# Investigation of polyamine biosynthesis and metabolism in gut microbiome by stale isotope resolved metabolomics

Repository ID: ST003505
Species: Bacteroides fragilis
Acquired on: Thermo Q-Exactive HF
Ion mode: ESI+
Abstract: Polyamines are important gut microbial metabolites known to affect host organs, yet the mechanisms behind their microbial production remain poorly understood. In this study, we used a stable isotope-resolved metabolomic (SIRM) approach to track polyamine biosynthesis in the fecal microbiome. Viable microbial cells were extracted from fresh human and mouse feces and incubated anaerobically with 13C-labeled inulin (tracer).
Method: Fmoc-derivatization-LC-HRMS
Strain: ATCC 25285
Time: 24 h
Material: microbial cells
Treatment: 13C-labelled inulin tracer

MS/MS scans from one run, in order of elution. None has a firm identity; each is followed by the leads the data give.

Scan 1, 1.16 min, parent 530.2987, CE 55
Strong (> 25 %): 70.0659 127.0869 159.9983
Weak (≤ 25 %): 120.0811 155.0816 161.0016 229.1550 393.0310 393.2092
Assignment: Composition C27H40N5O6+; not identified further. A better scan would help confirm this. Estimated probability 0.93. The spectrum may be mixed.
Peak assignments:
- 229.1550 C11H21N2O3+
- 155.0816 C7H11N2O2+
- 127.0869 C6H11N2O+
- 120.0811 C8H10N+
- 70.0659 C4H8N+

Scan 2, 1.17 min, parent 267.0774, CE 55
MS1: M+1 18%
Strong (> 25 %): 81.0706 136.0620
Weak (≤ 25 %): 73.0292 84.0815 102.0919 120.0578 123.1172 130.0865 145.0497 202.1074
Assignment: Small ions: 136.0620 C5H6N5+, 130.0865 C6H12NO2+, 123.1172 C9H15+, 102.0919 C5H12NO+, 84.0815 C5H10N+, 81.0706 C6H9+, 73.0292 C3H5O2+.

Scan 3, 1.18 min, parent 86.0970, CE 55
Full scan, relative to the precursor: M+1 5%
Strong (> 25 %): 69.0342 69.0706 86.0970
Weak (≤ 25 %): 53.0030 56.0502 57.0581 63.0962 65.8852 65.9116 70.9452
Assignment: Mass differences fit NH3 to 69.0706. Small ions: 69.0706 C5H9+.
